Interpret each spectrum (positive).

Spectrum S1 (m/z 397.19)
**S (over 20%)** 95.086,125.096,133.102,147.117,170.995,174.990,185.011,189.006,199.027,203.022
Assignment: By mass alone: 147.117 C11H15+, 125.096 C8H13O+, 95.086 C7H11+. RT 6.8 min.

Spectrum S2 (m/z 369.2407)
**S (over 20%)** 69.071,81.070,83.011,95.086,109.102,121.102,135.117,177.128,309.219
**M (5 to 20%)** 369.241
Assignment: By mass alone: 109.102 C8H13+, 95.086 C7H11+, 81.070 C6H9+, 69.071 C5H9+. RT 6.8 min.

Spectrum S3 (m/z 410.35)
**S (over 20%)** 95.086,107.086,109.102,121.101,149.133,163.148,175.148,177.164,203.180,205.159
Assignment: The ion is C29H45O+. What was isolated is the M+1 isotope of that ion. RT 6.8 min.

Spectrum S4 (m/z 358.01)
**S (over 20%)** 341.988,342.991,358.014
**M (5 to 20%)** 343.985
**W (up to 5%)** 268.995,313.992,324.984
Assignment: Reads as inorganic or metal-containing ion. RT 6.9 min.

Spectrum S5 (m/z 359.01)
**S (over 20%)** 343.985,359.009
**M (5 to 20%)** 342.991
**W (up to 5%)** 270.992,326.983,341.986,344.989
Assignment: Reads as inorganic or metal-containing ion. RT 6.9 min.

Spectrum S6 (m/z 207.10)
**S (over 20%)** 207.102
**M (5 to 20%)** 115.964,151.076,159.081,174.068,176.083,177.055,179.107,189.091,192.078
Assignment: Unassigned. RT 6.9 min.

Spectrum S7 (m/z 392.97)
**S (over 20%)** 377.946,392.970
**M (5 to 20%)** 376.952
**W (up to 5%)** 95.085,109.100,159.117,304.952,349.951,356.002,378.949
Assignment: Reads as inorganic or metal-containing ion. RT 6.9 min.

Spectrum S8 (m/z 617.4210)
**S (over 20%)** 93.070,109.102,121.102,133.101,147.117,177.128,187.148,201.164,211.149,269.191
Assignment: By mass alone: 147.117 C11H15+, 109.102 C8H13+, 93.070 C7H9+. RT 6.9 min.

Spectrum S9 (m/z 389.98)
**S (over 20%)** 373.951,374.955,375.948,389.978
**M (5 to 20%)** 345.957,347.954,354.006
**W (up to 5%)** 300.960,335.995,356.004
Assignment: Reads as inorganic or metal-containing ion. RT 6.9 min.

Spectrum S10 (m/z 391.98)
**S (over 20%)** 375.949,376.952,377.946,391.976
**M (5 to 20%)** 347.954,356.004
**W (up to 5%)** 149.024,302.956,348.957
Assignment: Reads as inorganic or metal-containing ion. RT 6.9 min.

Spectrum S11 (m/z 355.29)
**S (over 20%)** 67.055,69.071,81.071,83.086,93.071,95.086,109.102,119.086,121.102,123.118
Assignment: By mass alone: 123.118 C9H15+, 119.086 C9H11+, 109.102 C8H13+, 95.086 C7H11+, 93.071 C7H9+. RT 7.0 min.

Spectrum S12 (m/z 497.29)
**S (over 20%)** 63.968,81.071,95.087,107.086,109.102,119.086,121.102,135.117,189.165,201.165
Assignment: By mass alone: 119.086 C9H11+, 109.102 C8H13+, 107.086 C8H11+, 81.071 C6H9+. RT 7.0 min.

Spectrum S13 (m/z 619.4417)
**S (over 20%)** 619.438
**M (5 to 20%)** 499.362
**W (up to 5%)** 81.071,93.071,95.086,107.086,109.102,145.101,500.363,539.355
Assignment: By mass alone: 145.101 C11H13+, 109.102 C8H13+, 107.086 C8H11+, 95.086 C7H11+, 93.071 C7H9+, 81.071 C6H9+. RT 7.0 min.

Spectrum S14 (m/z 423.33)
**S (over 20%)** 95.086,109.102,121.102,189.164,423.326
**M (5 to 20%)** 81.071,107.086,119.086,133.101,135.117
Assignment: By mass alone: 119.086 C9H11+, 109.102 C8H13+, 107.086 C8H11+, 95.086 C7H11+, 81.071 C6H9+. RT 7.0 min.

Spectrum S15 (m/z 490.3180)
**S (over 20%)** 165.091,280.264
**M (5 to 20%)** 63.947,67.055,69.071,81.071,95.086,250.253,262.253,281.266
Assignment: By mass alone: 95.086 C7H11+, 81.071 C6H9+, 69.071 C5H9+, 67.055 C5H7+. RT 7.1 min.

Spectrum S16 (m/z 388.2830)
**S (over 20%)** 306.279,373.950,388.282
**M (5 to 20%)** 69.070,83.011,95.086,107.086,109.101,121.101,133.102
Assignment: By mass alone: 109.101 C8H13+, 107.086 C8H11+, 95.086 C7H11+, 69.070 C5H9+. RT 7.1 min.

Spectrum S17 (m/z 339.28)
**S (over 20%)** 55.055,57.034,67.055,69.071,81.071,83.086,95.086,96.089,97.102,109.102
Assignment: A weak lead: MG 18:2, C21H38O4, [M+H-H2O]+. What was isolated is the M+2 isotope of that ion. RT 7.1 min.

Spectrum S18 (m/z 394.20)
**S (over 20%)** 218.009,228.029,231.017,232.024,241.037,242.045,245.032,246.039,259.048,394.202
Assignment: Unknown. RT 7.1 min.

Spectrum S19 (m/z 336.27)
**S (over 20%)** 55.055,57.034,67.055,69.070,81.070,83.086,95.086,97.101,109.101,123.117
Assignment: By mass alone: 123.117 C9H15+, 109.101 C8H13+, 97.101 C7H13+, 95.086 C7H11+, 83.086 C6H11+, 81.070 C6H9+, 69.070 C5H9+, 67.055 C5H7+, 57.034 C3H5O+, 55.055 C4H7+. RT 7.1 min.

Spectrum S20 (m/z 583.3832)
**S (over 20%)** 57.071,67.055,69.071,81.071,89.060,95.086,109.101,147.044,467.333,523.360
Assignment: By mass alone: 109.101 C8H13+, 95.086 C7H11+, 89.060 C4H9O2+, 81.071 C6H9+, 67.055 C5H7+. RT 7.1 min.

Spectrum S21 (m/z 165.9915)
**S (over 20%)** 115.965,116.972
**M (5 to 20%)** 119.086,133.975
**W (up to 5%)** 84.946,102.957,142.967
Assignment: Reads as inorganic or metal-containing ion. RT 7.2 min.

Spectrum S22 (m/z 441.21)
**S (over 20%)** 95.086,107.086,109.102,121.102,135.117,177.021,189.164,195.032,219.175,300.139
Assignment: By mass alone: 109.102 C8H13+, 107.086 C8H11+, 95.086 C7H11+. RT 7.2 min.

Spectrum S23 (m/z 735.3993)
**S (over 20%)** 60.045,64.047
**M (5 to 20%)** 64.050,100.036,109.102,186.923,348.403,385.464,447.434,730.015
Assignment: By mass alone: 109.102 C8H13+, 60.045 C2H6NO+. RT 7.3 min.

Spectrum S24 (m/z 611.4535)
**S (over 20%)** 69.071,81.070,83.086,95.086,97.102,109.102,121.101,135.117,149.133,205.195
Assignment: By mass alone: 149.133 C11H17+, 109.102 C8H13+, 97.102 C7H13+, 95.086 C7H11+, 83.086 C6H11+, 81.070 C6H9+, 69.071 C5H9+. RT 7.3 min.

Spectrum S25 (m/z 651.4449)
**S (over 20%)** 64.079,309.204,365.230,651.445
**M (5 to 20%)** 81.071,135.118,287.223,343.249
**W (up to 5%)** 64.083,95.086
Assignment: By mass alone: 95.086 C7H11+, 81.071 C6H9+. RT 7.3 min.

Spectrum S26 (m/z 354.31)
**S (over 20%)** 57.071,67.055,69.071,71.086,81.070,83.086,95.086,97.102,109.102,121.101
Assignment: By mass alone: 109.102 C8H13+, 97.102 C7H13+, 95.086 C7H11+, 83.086 C6H11+, 81.070 C6H9+, 71.086 C5H11+, 69.071 C5H9+, 67.055 C5H7+, 57.071 C4H9+. RT 7.3 min.

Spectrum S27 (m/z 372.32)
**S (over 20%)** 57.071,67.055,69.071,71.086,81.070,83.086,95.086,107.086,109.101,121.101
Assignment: By mass alone: 109.101 C8H13+, 107.086 C8H11+, 95.086 C7H11+, 83.086 C6H11+, 81.070 C6H9+, 71.086 C5H11+, 69.071 C5H9+, 67.055 C5H7+, 57.071 C4H9+. RT 7.3 min.

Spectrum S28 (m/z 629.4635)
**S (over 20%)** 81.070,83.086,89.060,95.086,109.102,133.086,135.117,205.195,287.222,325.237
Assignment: By mass alone: 109.102 C8H13+, 95.086 C7H11+, 89.060 C4H9O2+, 83.086 C6H11+, 81.070 C6H9+. RT 7.3 min.

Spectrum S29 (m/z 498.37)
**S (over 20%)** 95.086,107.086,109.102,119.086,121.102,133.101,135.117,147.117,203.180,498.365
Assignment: By mass alone: 147.117 C11H15+, 119.086 C9H11+, 109.102 C8H13+, 107.086 C8H11+, 95.086 C7H11+. RT 7.3 min.

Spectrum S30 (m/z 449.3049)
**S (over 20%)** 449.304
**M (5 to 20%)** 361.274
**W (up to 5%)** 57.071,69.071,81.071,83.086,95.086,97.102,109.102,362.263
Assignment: By mass alone: 109.102 C8H13+, 97.102 C7H13+, 95.086 C7H11+, 83.086 C6H11+, 81.071 C6H9+. RT 7.3 min.

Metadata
Species: Euphorbiaceae
MS platform: Q-Exactive Plus
Preparation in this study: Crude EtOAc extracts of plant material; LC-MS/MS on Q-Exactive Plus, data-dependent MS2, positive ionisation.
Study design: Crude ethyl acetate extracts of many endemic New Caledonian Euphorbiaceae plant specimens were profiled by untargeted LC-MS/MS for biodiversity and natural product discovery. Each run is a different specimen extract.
This injection: material: plant crude extract; setting: New Caledonia; method: Q-Exactive Plus, ddMS2, positive mode; extract: ethyl acetate
Study: New Caledonian Euphorbiaceae part2
